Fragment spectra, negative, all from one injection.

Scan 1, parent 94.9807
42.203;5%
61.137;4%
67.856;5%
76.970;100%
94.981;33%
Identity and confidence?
Likely formula CH4O3S ([M-H]-, ion CH3O3S-). A better scan would help confirm this. Estimated probability 0.72. Retention 17.3 min. Energy setting: 77.
Structure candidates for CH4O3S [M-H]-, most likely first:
Methanesulfonic acid, CS(=O)(=O)O 0.29
C=S(=O)(O)O 0.05
hydroxymethanesulfinic acid, O=S(O)CO 0.03
other 0.63
Assigned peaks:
76.970 CHO2S-
94.981 CH3O3S- precursor

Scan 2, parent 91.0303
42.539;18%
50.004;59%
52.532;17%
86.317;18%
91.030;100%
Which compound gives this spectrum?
Likely formula C5H4N2 ([M-H]-, ion C5H3N2-). A better scan would help confirm this. Estimated probability 0.74. Retention 17.3 min. Energy setting: 77.
Structure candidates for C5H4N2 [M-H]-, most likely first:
Pyrrole-2-carbonitrile, N#Cc1ccc[nH]1 0.30
1H-pyrrole-3-carbonitrile, N#Cc1cc[nH]c1 0.05
other 0.65
Assigned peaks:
50.004 C3N-
91.030 C5H3N2- precursor

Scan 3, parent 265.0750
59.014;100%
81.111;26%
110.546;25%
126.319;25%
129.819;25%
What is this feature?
Best ion formula, uncertain: C10H17O6S-. A better scan would help confirm this. Much of the strong signal is not assigned to this ion. Retention 17.3 min. Energy setting: 77.

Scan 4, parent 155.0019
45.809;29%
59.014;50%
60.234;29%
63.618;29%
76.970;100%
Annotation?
Best ion formula, uncertain: C3H7O5S-. Estimated probability 0.72. Retention 17.3 min. Energy setting: 77.
Structure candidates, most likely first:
LLQ, O=S(=O)(O)CC(O)CO as [M-H]- 0.06
methyl hydroxymethanesulfinate, COS(=O)CO as [M+HCOO]- 0.04
1,2,3-trihydroxypropane-1-sulfinic acid, O=S(O)C(O)C(O)CO as [M-H]- 0.04
other 0.86
Assigned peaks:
59.014 C2H3O2-
76.970 CHO2S-

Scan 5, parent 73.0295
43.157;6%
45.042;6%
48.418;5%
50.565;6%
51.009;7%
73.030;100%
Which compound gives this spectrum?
Composition C3H5O2-; not identified further. A better scan would help confirm this. Retention 17.3 min. Energy setting: 77.

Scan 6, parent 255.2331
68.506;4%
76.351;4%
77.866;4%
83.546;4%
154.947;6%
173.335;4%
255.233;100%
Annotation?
Composition C16H31O2-; not identified further. A better scan would help confirm this. Retention 17.3 min. Energy setting: 77.

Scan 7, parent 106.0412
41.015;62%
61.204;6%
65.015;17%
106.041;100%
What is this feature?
Likely formula C5H5N3 ([M-H]-, ion C5H4N3-). Estimated probability 0.90. Retention 17.3 min. Energy setting: 77.
Structure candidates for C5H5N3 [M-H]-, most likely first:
5-ethynyl-1H-imidazol-2-amine, C#Cc1cnc(N)[nH]1 0.10
CC(CC#N)=NC#N (in silico) 0.04
other 0.86
Assigned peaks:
65.015 C3HN2-
106.041 C5H4N3- precursor

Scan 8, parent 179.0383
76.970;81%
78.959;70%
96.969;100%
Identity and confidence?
Best ion formula, uncertain: C6H11O4S-. A better scan would help confirm this. Much of the strong signal is not assigned to this ion. Retention 17.3 min. Energy setting: 77.

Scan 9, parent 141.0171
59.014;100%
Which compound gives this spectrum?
Best ion formula, uncertain: C4H6NaO4-. Another ion of the same compound would help confirm this. Estimated probability 0.88. Retention 17.2 min. Energy setting: 77.
Assigned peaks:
59.014 C2H3O2-

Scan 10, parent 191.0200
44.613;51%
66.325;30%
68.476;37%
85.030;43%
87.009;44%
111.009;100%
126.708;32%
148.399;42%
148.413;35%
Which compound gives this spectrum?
[M-H]- of C6H8O7; best candidate, uncertain: Citric acid, O=C(O)CC(O)(CC(=O)O)C(=O)O. Much of the strong signal is not assigned to this ion. Retention 17.3 min. Energy setting: 77.

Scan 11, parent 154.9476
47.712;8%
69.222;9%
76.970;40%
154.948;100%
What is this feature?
Composition C2H3O4S2-; not identified further. A better scan would help confirm this. Estimated probability 0.93. The spectrum may be mixed. Retention 17.3 min. Energy setting: 77.
Assigned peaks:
76.970 CHO2S-
154.948 C2H3O4S2- precursor

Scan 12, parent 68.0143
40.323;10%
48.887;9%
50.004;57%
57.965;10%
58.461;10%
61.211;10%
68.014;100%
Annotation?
Likely formula C3H3NO ([M-H]-, ion C3H2NO-). Estimated probability 0.91. Retention 17.3 min. Energy setting: 77.
Assigned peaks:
50.004 C3N-
68.014 C3H2NO- precursor

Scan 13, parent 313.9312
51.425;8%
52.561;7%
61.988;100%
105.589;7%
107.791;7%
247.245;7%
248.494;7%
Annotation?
Likely inorganic or metal-containing ion. A better scan would help confirm this. Estimated probability 0.78. Retention 17.3 min. Energy setting: 77.

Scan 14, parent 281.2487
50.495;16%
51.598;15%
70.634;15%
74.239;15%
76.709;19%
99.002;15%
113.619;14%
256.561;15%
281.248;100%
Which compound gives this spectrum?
Composition C18H33O2-; not identified further. A better scan would help confirm this. Much of the strong signal is not assigned to this ion. Retention 17.3 min. Energy setting: 77.

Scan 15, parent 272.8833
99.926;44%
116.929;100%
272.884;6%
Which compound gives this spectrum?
Likely inorganic or metal-containing ion. A better scan would help confirm this. Estimated probability 0.78. Retention 17.3 min. Energy setting: 77.

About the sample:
Source: Escherichia coli
MS platform: Thermo Orbitrap Exploris 240
Strain: clinical isolate
Material: bacterial cell pellet
Time: 4 h
Dose: 4x MIC
Study: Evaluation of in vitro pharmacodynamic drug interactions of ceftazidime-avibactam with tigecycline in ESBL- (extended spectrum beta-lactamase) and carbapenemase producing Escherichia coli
